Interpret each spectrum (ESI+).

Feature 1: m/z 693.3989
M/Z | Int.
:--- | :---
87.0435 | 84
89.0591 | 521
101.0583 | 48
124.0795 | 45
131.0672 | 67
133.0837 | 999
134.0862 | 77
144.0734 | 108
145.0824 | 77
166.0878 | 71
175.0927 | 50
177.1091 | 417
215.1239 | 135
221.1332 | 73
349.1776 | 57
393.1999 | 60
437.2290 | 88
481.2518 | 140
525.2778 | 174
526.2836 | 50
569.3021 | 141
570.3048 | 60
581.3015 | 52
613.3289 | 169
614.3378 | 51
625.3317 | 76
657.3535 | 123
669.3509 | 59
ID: By mass alone: 166.0878 C9H12NO2+, 89.0591 C4H9O2+, 87.0435 C4H7O2+. Possible markers: 89.0591 (polyethylene glycol unit). No confident formula. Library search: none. RT = 5.2 min

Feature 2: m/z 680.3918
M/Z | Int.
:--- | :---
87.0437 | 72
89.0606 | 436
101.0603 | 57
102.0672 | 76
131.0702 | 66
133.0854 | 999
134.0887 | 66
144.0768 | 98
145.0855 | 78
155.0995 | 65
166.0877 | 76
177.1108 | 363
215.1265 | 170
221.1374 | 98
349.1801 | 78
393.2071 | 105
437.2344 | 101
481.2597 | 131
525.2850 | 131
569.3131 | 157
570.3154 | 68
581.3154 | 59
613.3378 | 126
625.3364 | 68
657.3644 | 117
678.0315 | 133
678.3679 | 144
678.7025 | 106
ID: By mass alone: 166.0877 C9H12NO2+, 144.0768 C5H10N3O2+, 101.0603 C5H9O2+, 89.0606 C4H9O2+, 87.0437 C4H7O2+. Possible markers: 89.0606 (polyethylene glycol unit). No confident formula. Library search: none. RT = 5.2 min

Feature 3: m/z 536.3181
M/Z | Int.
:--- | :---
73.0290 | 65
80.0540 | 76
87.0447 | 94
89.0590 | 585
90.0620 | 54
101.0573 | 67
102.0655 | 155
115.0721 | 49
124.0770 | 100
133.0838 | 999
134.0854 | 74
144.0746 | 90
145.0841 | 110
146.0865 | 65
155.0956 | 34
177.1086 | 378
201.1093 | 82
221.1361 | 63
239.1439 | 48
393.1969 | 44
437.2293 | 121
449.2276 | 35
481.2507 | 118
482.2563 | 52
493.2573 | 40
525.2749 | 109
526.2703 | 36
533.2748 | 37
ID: By mass alone: 124.0770 C7H10NO+, 102.0655 C3H8N3O+, 89.0590 C4H9O2+, 87.0447 C4H7O2+, 73.0290 C3H5O2+. Possible markers: 89.0590 (polyethylene glycol unit). No confident formula. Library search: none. RT = 5.2 min

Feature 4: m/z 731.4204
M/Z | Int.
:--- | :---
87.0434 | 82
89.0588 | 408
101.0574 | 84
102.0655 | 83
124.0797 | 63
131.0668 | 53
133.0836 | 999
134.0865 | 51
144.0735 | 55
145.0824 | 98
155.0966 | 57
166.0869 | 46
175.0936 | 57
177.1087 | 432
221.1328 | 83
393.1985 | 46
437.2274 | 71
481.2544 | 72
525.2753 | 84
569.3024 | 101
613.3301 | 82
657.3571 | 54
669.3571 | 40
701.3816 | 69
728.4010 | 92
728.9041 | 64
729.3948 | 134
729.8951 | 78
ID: By mass alone: 102.0655 C3H8N3O+, 87.0434 C4H7O2+. No confident formula. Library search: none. RT = 5.2 min

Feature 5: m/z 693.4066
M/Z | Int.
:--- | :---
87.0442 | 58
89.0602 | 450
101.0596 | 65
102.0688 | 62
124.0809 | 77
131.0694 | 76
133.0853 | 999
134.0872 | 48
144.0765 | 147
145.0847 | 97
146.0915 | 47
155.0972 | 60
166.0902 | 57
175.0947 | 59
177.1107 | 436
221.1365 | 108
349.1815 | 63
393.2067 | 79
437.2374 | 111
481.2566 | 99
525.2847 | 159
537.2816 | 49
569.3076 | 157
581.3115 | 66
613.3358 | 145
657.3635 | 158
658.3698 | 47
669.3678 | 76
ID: By mass alone: 144.0765 C5H10N3O2+, 89.0602 C4H9O2+, 87.0442 C4H7O2+. Possible markers: 89.0602 (polyethylene glycol unit). No confident formula. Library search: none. RT = 5.2 min

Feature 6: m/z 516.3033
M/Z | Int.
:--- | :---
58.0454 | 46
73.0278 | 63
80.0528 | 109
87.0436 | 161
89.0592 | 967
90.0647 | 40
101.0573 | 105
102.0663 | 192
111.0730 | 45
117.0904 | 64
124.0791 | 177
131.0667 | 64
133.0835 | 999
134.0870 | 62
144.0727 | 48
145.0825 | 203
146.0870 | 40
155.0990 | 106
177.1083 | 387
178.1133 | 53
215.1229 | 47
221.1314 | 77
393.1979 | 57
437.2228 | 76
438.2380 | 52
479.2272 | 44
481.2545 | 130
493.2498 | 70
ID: By mass alone: 89.0592 C4H9O2+, 87.0436 C4H7O2+, 73.0278 C3H5O2+. Possible markers: 89.0592 (polyethylene glycol unit). No confident formula. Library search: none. RT = 5.2 min

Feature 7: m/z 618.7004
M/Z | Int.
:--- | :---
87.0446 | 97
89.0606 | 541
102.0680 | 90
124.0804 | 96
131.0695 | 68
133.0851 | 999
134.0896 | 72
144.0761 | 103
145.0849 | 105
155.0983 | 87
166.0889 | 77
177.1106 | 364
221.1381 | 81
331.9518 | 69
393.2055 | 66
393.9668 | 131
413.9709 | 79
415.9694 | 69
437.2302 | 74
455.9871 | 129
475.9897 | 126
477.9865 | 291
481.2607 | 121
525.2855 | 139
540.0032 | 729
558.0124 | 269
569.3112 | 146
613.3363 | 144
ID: By mass alone: 144.0761 C5H10N3O2+, 89.0606 C4H9O2+, 87.0446 C4H7O2+. Possible markers: 89.0606 (polyethylene glycol unit). No confident formula. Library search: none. RT = 5.2 min

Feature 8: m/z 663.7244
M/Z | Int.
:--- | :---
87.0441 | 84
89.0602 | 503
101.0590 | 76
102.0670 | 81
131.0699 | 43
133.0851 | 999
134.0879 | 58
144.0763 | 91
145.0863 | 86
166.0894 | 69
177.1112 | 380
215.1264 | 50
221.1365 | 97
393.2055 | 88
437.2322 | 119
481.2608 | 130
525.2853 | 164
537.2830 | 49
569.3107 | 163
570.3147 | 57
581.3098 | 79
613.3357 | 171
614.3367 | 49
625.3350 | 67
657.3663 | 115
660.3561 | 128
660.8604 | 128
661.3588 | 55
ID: By mass alone: 144.0763 C5H10N3O2+, 89.0602 C4H9O2+, 87.0441 C4H7O2+. Possible markers: 89.0602 (polyethylene glycol unit). No confident formula. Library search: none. RT = 5.2 min

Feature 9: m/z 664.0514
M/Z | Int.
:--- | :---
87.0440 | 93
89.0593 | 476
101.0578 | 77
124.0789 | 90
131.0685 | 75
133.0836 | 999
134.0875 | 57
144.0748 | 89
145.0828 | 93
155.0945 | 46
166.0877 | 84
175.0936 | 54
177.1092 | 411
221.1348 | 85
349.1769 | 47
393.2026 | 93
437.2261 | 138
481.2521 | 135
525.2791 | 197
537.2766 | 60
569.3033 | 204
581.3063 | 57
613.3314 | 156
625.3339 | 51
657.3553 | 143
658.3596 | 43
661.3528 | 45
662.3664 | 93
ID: By mass alone: 166.0877 C9H12NO2+, 89.0593 C4H9O2+, 87.0440 C4H7O2+. Possible markers: 89.0593 (polyethylene glycol unit). No confident formula. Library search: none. RT = 5.2 min

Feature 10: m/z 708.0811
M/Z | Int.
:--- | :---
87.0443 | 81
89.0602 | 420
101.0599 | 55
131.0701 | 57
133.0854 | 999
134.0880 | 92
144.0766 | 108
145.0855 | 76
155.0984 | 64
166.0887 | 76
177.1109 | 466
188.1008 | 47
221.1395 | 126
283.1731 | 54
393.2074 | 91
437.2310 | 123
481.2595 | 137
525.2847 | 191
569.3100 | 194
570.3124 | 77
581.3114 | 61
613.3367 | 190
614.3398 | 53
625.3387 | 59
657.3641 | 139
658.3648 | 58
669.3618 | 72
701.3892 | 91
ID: By mass alone: 144.0766 C5H10N3O2+, 89.0602 C4H9O2+, 87.0443 C4H7O2+. Possible markers: 89.0602 (polyethylene glycol unit). No confident formula. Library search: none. RT = 5.3 min

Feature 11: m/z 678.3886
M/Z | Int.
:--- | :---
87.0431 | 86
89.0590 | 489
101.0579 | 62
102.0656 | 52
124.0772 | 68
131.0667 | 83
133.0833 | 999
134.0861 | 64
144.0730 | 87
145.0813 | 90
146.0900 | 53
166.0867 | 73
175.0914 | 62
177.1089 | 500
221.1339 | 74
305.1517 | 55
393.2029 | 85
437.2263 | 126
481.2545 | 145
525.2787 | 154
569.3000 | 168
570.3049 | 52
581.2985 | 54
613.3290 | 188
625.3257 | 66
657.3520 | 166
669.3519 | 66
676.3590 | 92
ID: By mass alone: 102.0656 C3H8N3O+, 89.0590 C4H9O2+. Possible markers: 89.0590 (polyethylene glycol unit). No confident formula. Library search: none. RT = 5.2 min

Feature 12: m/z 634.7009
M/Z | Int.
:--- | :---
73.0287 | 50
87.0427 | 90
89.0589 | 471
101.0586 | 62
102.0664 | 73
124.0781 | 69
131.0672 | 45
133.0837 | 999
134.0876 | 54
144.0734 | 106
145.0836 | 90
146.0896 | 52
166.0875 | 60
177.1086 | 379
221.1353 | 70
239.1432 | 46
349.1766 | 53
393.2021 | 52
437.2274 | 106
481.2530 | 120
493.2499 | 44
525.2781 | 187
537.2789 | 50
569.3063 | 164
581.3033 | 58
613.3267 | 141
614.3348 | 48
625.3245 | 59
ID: By mass alone: 89.0589 C4H9O2+, 73.0287 C3H5O2+. Possible markers: 89.0589 (polyethylene glycol unit). No confident formula. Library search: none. RT = 5.3 min

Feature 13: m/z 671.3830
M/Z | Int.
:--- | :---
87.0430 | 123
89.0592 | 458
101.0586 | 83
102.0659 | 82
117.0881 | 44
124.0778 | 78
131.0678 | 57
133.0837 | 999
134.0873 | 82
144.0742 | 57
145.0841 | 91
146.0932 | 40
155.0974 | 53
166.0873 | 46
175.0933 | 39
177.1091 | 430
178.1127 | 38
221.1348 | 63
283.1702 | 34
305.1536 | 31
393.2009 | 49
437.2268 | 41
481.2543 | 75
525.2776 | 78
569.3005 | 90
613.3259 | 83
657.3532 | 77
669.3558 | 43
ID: By mass alone: 102.0659 C3H8N3O+, 89.0592 C4H9O2+. Possible markers: 89.0592 (polyethylene glycol unit). No confident formula. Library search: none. RT = 5.3 min

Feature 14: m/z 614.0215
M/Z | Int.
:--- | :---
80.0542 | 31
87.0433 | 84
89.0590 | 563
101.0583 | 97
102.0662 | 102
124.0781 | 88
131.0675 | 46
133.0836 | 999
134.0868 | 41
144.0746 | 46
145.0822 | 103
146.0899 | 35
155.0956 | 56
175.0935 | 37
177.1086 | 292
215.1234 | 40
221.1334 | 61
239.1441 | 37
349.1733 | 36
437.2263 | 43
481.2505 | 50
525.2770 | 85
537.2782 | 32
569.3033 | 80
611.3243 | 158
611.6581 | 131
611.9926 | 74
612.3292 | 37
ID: By mass alone: 102.0662 C3H8N3O+, 89.0590 C4H9O2+, 87.0433 C4H7O2+. Possible markers: 89.0590 (polyethylene glycol unit). No confident formula. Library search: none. RT = 5.1 min

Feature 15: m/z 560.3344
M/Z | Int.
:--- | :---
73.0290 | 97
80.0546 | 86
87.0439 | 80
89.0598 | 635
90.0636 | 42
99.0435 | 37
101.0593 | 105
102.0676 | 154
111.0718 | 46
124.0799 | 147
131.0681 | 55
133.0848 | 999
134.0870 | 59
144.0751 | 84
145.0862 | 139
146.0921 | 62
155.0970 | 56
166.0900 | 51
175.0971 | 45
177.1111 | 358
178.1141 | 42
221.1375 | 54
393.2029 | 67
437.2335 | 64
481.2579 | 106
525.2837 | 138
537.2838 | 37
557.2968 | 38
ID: By mass alone: 89.0598 C4H9O2+, 87.0439 C4H7O2+, 73.0290 C3H5O2+. Possible markers: 89.0598 (polyethylene glycol unit). No confident formula. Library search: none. RT = 5.1 min

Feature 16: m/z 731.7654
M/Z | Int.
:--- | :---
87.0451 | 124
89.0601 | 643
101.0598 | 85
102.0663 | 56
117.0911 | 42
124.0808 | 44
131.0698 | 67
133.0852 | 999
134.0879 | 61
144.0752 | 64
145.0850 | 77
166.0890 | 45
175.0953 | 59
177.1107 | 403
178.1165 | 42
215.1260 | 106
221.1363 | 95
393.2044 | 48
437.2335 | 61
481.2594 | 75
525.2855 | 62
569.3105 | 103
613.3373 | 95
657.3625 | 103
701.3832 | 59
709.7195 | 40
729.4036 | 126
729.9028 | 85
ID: By mass alone: 89.0601 C4H9O2+, 87.0451 C4H7O2+. Possible markers: 89.0601 (polyethylene glycol unit). No confident formula. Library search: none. RT = 5.3 min

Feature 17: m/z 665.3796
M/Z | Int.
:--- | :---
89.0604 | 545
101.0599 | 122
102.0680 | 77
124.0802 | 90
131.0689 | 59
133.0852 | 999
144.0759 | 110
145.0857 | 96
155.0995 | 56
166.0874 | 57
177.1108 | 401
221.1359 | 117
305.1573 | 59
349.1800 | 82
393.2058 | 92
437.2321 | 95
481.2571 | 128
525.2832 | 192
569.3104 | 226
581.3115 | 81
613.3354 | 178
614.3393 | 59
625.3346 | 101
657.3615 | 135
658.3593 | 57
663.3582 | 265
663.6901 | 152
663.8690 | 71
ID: By mass alone: 89.0604 C4H9O2+. Possible markers: 89.0604 (polyethylene glycol unit). No confident formula. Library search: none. RT = 5.3 min

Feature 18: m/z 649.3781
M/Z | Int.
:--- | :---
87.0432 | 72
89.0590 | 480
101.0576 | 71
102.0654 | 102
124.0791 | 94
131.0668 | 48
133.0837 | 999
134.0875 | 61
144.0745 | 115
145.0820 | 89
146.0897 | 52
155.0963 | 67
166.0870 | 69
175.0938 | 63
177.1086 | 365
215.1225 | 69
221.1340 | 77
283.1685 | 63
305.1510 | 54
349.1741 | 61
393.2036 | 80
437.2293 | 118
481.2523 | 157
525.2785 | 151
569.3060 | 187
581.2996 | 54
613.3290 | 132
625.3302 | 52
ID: By mass alone: 102.0654 C3H8N3O+, 89.0590 C4H9O2+, 87.0432 C4H7O2+. Possible markers: 89.0590 (polyethylene glycol unit). No confident formula. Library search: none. RT = 5.2 min

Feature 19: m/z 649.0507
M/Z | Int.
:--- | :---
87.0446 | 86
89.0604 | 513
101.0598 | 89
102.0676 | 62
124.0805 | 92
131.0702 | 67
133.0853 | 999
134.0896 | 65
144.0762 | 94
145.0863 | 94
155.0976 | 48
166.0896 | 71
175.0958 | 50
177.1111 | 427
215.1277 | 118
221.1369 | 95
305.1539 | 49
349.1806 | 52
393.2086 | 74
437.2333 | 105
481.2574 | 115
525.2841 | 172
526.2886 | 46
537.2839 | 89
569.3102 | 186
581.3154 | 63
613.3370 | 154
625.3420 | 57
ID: By mass alone: 144.0762 C5H10N3O2+, 89.0604 C4H9O2+, 87.0446 C4H7O2+. Possible markers: 89.0604 (polyethylene glycol unit). No confident formula. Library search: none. RT = 5.2 min

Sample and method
Source given for the study: food metagenome
MS platform: maXis
Method: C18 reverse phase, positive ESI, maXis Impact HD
Extract: ethanol-water
Project: GFOP - Food - Plate1-26;28
